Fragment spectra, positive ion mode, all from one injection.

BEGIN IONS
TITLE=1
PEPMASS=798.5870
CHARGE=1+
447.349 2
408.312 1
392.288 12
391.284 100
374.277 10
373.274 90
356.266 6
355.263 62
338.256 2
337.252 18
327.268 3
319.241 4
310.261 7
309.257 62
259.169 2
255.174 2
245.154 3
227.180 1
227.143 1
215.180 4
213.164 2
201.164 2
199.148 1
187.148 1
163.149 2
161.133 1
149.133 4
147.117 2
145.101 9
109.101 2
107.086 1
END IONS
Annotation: Tentatively 12-Ketolithocholic acid, CC(CCC(=O)O)C1CCC2C3CCC4CC(O)CCC4(C)C3CC(=O)C12C (C24H38O4, [2M+NH4]+). Likely class: Steroids and steroid derivatives. This ion alone may not settle the call. (p = 0.52). It comes off at 5.4 min.
Peak formulas, by exact mass: 145.101 C11H13+ | 309.257 C23H33+ | 319.241 C24H31+ | 337.252 C24H33O+ | 355.263 C24H35O2+ | 373.274 C24H37O3+ | 391.284 C24H39O4+

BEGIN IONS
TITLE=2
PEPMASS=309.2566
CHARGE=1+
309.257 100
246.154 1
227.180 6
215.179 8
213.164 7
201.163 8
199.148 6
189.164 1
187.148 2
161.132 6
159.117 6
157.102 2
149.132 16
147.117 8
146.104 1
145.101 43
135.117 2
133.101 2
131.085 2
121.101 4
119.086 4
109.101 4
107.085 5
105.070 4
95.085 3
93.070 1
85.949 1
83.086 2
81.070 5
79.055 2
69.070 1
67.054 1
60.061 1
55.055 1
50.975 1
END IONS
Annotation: Best ion formula, uncertain: C23H33+. This ion alone may not settle the call. (p = 0.79). It comes off at 5.4 min.
Peak formulas, by exact mass: 81.070 C6H9+ | 83.086 C6H11+ | 95.085 C7H11+ | 105.070 C8H9+ | 107.085 C8H11+ | 109.101 C8H13+ | 119.086 C9H11+ | 121.101 C9H13+ | 145.101 C11H13+ | 147.117 C11H15+ | 149.132 C11H17+ | 159.117 C12H15+ | 161.132 C12H17+ | 199.148 C15H19+ | 201.163 C15H21+ | 213.164 C16H21+ loss of C7H12 | 215.179 C16H23+ loss of C7H10 | 227.180 C17H23+ loss of C6H10 | 309.257 C23H33+ precursor

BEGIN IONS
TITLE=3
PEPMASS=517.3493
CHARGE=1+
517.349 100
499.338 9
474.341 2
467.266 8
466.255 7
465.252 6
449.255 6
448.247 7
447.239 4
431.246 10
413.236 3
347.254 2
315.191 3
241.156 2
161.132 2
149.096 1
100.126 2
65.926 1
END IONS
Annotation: Best ion formula, uncertain: C29H50NaO6+. It comes off at 5.4 min.

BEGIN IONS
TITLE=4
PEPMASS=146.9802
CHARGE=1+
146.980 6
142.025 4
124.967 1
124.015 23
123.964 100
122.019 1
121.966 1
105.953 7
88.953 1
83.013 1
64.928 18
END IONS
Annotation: Likely inorganic or metal-containing ion. A better scan would help confirm this. (p = 0.78). It comes off at 5.4 min.

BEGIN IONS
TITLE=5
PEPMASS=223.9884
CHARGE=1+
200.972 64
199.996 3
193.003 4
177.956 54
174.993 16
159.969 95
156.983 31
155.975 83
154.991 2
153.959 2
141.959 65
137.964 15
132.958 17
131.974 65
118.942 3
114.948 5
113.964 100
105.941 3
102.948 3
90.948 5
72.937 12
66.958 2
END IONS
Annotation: Likely inorganic or metal-containing ion. (p = 0.80). It comes off at 5.4 min.

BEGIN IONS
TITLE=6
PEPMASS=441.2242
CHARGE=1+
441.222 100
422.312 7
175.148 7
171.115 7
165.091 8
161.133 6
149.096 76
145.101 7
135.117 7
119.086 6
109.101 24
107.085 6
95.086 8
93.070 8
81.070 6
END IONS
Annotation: C24H34NaO6+; most likely C24H34O6 as [M+Na]+. No structure assigned. (p = 0.84). It comes off at 5.5 min.
Peak formulas, by exact mass: 81.070 C6H9+ | 93.070 C7H9+ | 95.086 C7H11+ | 107.085 C8H11+ | 109.101 C8H13+ | 119.086 C9H11+ | 135.117 C10H15+ | 145.101 C11H13+ | 149.096 C10H13O+ | 161.133 C12H17+ | 165.091 C10H13O2+ | 175.148 C13H19+ | 441.222 C24H34NaO6+ precursor

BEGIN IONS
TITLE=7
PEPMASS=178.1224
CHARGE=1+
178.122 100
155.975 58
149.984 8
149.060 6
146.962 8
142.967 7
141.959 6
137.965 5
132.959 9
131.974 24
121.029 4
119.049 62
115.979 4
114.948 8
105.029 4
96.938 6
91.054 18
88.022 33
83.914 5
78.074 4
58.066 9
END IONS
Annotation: Ion formula C11H16NO+; adduct and structure open. A better scan would help confirm this. It comes off at 5.5 min.

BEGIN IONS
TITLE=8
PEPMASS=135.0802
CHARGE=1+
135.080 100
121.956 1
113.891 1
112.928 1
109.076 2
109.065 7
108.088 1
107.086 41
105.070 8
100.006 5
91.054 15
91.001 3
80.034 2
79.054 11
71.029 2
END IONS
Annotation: C9H11O+; most likely C9H10O as [M+H]+. No structure assigned. Likely class: Benzene and substituted derivatives. (p = 0.86). It comes off at 5.5 min.
Peak formulas, by exact mass: 79.054 C6H7+ loss of C3H4O | 91.054 C7H7+ loss of C2H4O | 105.070 C8H9+ loss of CH2O | 107.086 C8H11+ loss of CO | 109.065 C7H9O+ loss of C2H2 | 135.080 C9H11O+ precursor
Ranked candidates for C9H10O [M+H]+: 3,4-Dimethylbenzaldehyde, Cc1ccc(C=O)cc1C 0.15 | 2,4-Dimethylbenzaldehyde, Cc1ccc(C=O)c(C)c1 0.07 | 3,5-Dimethylbenzaldehyde, Cc1cc(C)cc(C=O)c1 0.04 | not listed 0.74

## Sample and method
Sample origin: Rattus norvegicus
Mass spectrometer: maXis
Preparation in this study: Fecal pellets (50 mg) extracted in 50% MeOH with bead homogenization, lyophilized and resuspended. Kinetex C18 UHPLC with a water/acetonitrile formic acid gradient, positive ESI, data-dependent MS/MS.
Run details: method: C18 reverse-phase LC-MS/MS, positive polarity; material: feces
Dataset: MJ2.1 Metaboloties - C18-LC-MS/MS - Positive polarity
